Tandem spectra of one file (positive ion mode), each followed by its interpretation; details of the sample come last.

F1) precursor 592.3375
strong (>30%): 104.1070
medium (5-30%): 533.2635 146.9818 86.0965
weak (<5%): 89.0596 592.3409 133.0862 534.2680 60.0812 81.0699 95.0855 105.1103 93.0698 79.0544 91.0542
A weak lead: LPC 22:5, C30H52NO7P, [M+Na]+. RT = 6.2 min.
Annotated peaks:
  86.0965 C5H12N+
  104.1070 C5H14NO+
  146.9818 C2H5NaO4P+
  533.2635 C27H43NaO7P+
  592.3409 C30H52NNaO7P+ precursor

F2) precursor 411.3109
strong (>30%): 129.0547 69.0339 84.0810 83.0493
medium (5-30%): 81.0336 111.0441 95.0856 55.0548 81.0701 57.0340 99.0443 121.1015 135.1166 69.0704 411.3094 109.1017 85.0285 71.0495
Small ions: 135.1166 C10H15+, 129.0547 C6H9O3+, 121.1015 C9H13+, 111.0441 C6H7O2+, 109.1017 C8H13+, 99.0443 C5H7O2+, 95.0856 C7H11+, 85.0285 C4H5O2+, 84.0810 C5H10N+, 83.0493 C5H7O+, 81.0701 C6H9+, 81.0336 C5H5O+, 71.0495 C4H7O+, 69.0704 C5H9+, 69.0339 C4H5O+, 57.0340 C3H5O+, 55.0548 C4H7+. RT = 6.3 min

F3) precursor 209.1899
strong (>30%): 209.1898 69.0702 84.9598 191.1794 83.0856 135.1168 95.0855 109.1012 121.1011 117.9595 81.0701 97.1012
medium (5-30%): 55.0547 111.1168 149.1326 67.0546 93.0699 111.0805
A weak lead: FA 14:1, C14H26O2, [M+H-H2O]+. RT = 6.3 min.
Annotated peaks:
  55.0547 C4H7+
  67.0546 C5H7+
  69.0702 C5H9+
  81.0701 C6H9+
  83.0856 C6H11+
  93.0699 C7H9+
  95.0855 C7H11+
  97.1012 C7H13+
  109.1012 C8H13+
  111.0805 C7H11O+
  111.1168 C8H15+
  121.1011 C9H13+
  135.1168 C10H15+
  149.1326 C11H17+
  191.1794 C14H23+
  209.1898 C14H25O+ precursor

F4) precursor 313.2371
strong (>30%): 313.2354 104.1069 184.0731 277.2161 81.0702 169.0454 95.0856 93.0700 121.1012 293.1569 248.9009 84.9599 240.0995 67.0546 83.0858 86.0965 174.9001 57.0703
Neutral losses: 2 H2O to 277.2161. Small ions: 121.1012 C9H13+, 104.1069 C5H14NO+, 95.0856 C7H11+, 93.0700 C7H9+, 86.0965 C5H12N+, 83.0858 C6H11+, 81.0702 C6H9+, 67.0546 C5H7+, 57.0703 C4H9+. RT = 6.3 min

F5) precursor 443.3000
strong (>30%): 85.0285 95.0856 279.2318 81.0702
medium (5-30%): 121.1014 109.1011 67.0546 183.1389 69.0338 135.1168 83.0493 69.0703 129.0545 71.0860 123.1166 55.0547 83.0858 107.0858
Best ion formula, uncertain: C24H43O7+. RT = 6.2 min.
Annotated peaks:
  55.0547 C4H7+
  67.0546 C5H7+
  69.0338 C4H5O+
  69.0703 C5H9+
  71.0860 C5H11+
  81.0702 C6H9+
  83.0493 C5H7O+
  83.0858 C6H11+
  85.0285 C4H5O2+
  95.0856 C7H11+
  107.0858 C8H11+
  109.1011 C8H13+
  121.1014 C9H13+
  123.1166 C9H15+
  129.0545 C6H9O3+
  135.1168 C10H15+
  183.1389 C11H19O2+
  279.2318 C18H31O2+

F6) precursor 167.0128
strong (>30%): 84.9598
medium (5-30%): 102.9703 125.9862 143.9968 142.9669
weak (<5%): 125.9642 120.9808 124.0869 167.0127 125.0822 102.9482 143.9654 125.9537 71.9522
Likely inorganic or metal-containing ion. RT = 6.4 min

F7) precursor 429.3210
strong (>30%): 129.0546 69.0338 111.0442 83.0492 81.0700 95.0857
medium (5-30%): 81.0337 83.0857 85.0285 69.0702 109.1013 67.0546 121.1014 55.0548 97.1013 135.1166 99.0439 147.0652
[M+H]+ of C24H44O6; a weak lead is Sorbitan monooleate, CCCCCCCCC=CCCCCCCCC(=O)OCC(O)C1OCC(O)C1O or something close to it. Class: Fatty Acyls. RT = 6.2 min.
Annotated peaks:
  55.0548 C4H7+
  67.0546 C5H7+
  69.0338 C4H5O+
  69.0702 C5H9+
  81.0337 C5H5O+
  81.0700 C6H9+
  83.0492 C5H7O+
  83.0857 C6H11+
  85.0285 C4H5O2+
  95.0857 C7H11+
  97.1013 C7H13+
  99.0439 C5H7O2+
  109.1013 C8H13+
  111.0442 C6H7O2+
  121.1014 C9H13+
  129.0546 C6H9O3+
  135.1166 C10H15+
  147.0652 C6H11O4+
Chance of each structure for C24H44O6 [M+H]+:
  Sorbitan monooleate, CCCCCCCCC=CCCCCCCCC(=O)OCC(O)C1OCC(O)C1O (0.38)
  CCCCCCCCC=CCCCCCCCC(=O)OC(CO)C1OCC(O)C1O (0.05)
  none of these (0.57)

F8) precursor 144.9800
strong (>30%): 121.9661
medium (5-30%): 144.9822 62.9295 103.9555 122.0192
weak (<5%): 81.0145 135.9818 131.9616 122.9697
Likely inorganic or metal-containing ion. This scan alone may not settle the call. RT = 6.3 min

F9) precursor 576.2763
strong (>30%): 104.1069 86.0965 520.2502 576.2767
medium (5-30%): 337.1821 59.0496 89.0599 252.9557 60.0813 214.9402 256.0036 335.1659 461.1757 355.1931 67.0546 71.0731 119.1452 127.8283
Small ions: 104.1069 C5H14NO+, 89.0599 C4H9O2+, 86.0965 C5H12N+, 67.0546 C5H7+, 60.0813 C3H10N+, 59.0496 C3H7O+. RT = 6.4 min

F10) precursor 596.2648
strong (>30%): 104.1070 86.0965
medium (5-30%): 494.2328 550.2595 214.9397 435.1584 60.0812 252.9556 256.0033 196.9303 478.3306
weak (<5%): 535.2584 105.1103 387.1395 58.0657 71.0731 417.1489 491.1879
Neutral losses: CH2O2 to 550.2595. Small ions: 104.1070 C5H14NO+, 86.0965 C5H12N+, 60.0812 C3H10N+. RT = 6.2 min

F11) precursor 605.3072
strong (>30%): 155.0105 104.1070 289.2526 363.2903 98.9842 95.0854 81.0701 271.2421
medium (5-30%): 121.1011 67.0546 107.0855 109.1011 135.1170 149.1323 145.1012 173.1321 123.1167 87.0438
Best ion formula, uncertain: C29H50O11P+. RT = 6.1 min.
Annotated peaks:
  67.0546 C5H7+
  81.0701 C6H9+
  87.0438 C4H7O2+
  95.0854 C7H11+
  98.9842 H4O4P+
  107.0855 C8H11+
  109.1011 C8H13+
  121.1011 C9H13+
  123.1167 C9H15+
  135.1170 C10H15+
  145.1012 C11H13+
  149.1323 C11H17+
  155.0105 C3H8O5P+
  173.1321 C13H17+
  271.2421 C20H31+
  289.2526 C20H33O+
  363.2903 C23H39O3+

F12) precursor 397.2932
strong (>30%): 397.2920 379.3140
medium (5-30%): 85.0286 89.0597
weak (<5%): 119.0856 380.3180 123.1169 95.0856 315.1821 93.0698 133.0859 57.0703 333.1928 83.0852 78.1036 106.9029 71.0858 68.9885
Small ions: 123.1169 C9H15+, 119.0856 C9H11+, 95.0856 C7H11+, 89.0597 C4H9O2+, 85.0286 C4H5O2+. RT = 6.3 min

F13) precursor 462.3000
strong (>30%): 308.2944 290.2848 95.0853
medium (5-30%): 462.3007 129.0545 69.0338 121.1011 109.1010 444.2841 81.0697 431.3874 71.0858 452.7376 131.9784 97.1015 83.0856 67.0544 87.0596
A weak lead: LPE 18:1, C23H46NO7P, [M+H-H2O]+. RT = 6.2 min.
Annotated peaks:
  67.0544 C5H7+
  69.0338 C4H5O+
  71.0858 C5H11+
  81.0697 C6H9+
  83.0856 C6H11+
  95.0853 C7H11+
  97.1015 C7H13+
  109.1010 C8H13+
  121.1011 C9H13+
  129.0545 C6H9O3+
  290.2848 C20H36N+
  308.2944 C20H38NO+
  462.3007 C23H45NO6P+ precursor

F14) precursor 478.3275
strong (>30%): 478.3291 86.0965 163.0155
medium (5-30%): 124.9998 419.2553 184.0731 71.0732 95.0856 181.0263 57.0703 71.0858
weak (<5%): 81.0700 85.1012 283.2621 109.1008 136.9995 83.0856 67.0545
Likely the lipid LPC 16:0 (C24H50NO7P, [M+H-H2O]+). RT = 6.2 min.
Annotated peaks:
  57.0703 C4H9+
  71.0858 C5H11+
  81.0700 C6H9+
  86.0965 C5H12N+
  95.0856 C7H11+
  124.9998 C2H6O4P+
  163.0155 C5H8O4P+
  181.0263 C5H10O5P+
  184.0731 C5H15NO4P+
  419.2553 C21H40O6P+
  478.3291 C24H49NO6P+ precursor

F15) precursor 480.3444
strong (>30%): 104.1069 480.3496 339.2901 86.0966 184.0730
medium (5-30%): 69.0337 124.9998 129.0544 181.0257 62.0605 240.0989 69.0702 95.0855 83.0856 81.0700 60.0813 67.0546 97.1011
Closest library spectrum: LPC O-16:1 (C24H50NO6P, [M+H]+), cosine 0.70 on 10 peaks; too weak to name it. Candidate ion formulas, none certain: C24H51NO6P+ 0.76. The first would be C24H50NO6P as [M+H]+. Under C24H51NO6P+: fragment formulas: 339.2901 C21H39O3+, 240.0989 C8H19NO5P+, 184.0730 C5H15NO4P+, 181.0257 C5H10O5P+, 129.0544 C6H9O3+, 124.9998 C2H6O4P+, 104.1069 C5H14NO+, 97.1011 C7H13+, 95.0855 C7H11+, 86.0966 C5H12N+, 83.0856 C6H11+, 81.0700 C6H9+, 69.0702 C5H9+, 69.0337 C4H5O+, 67.0546 C5H7+, 62.0605 C2H8NO+, 60.0813 C3H10N+. RT = 6.4 min

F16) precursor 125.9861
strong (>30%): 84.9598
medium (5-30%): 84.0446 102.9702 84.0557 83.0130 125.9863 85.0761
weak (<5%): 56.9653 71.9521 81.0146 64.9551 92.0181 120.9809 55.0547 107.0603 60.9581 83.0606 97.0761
Likely inorganic or metal-containing ion. This scan alone may not settle the call. RT = 6.2 min

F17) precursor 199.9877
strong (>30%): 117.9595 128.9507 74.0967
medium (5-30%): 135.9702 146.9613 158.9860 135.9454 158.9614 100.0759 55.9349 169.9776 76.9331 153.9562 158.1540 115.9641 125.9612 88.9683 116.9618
Likely inorganic or metal-containing ion. RT = 6.2 min

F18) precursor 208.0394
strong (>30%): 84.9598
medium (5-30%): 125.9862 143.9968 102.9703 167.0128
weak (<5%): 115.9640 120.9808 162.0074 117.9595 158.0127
Reads as calcium adduct ion (CaC7H10N3O2+). RT = 6.2 min

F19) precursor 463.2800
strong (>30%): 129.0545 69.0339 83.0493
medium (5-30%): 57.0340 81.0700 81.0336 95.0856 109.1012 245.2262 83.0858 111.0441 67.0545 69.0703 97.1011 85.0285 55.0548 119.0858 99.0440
Candidate ion formulas, none certain: C25H39N2O6+ 0.70; C23H44O7P+ 0.08. Under C25H39N2O6+: peaks explained: 245.2262 C18H29+, 129.0545 C6H9O3+, 119.0858 C9H11+, 111.0441 C6H7O2+, 109.1012 C8H13+, 99.0440 C5H7O2+, 97.1011 C7H13+, 95.0856 C7H11+, 85.0285 C4H5O2+, 83.0858 C6H11+, 83.0493 C5H7O+, 81.0700 C6H9+, 81.0336 C5H5O+, 69.0703 C5H9+, 69.0339 C4H5O+, 67.0545 C5H7+, 57.0340 C3H5O+, 55.0548 C4H7+. RT = 6.4 min

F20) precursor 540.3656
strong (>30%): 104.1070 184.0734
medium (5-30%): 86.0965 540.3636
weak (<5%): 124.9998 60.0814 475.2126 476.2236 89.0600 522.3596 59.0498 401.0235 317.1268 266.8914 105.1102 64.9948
C26H55NO8P+; most likely C26H54NO8P as [M+H]+. No structure assigned. Class: Glycerophospholipids. RT = 6.4 min.
Annotated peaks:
  86.0965 C5H12N+
  104.1070 C5H14NO+
  184.0734 C5H15NO4P+
  540.3636 C26H55NO8P+ precursor

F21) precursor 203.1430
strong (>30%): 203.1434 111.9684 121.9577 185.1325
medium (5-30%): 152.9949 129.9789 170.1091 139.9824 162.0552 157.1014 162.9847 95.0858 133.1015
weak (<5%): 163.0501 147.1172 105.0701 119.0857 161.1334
Best ion formula, uncertain: C14H19O+. This spectrum alone may not be enough to confirm it. RT = 6.3 min

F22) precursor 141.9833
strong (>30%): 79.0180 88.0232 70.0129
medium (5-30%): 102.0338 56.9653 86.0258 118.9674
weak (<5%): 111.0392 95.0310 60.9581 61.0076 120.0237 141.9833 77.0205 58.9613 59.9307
Small ions: 79.0180 C5H3O+. RT = 6.3 min

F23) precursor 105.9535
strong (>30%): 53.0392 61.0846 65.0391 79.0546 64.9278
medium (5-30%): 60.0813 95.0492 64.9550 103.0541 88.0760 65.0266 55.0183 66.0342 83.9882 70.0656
Not annotated. RT = 6.3 min

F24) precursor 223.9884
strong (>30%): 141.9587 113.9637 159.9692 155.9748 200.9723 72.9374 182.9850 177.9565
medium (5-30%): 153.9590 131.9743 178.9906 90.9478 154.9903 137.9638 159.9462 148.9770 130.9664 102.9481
Likely inorganic or metal-containing ion. RT = 6.4 min

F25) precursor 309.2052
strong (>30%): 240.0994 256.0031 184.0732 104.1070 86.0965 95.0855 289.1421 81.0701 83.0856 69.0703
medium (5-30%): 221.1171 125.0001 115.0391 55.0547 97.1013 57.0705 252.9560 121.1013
Small ions: 121.1013 C9H13+, 115.0391 C5H7O3+, 104.1070 C5H14NO+, 97.1013 C7H13+, 95.0855 C7H11+, 86.0965 C5H12N+, 83.0856 C6H11+, 81.0701 C6H9+, 69.0703 C5H9+, 55.0547 C4H7+. RT = 6.4 min

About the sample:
Sample origin: Mus musculus
Mass spectrometer: Q Exactive
Extract: methanol-water (4:1)
Material: serum
Strain: C57BL/6N
Treatment: control (no sleep deprivation)
Health: healthy
Method: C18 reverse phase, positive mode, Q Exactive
Title: ONR Primary - plasma
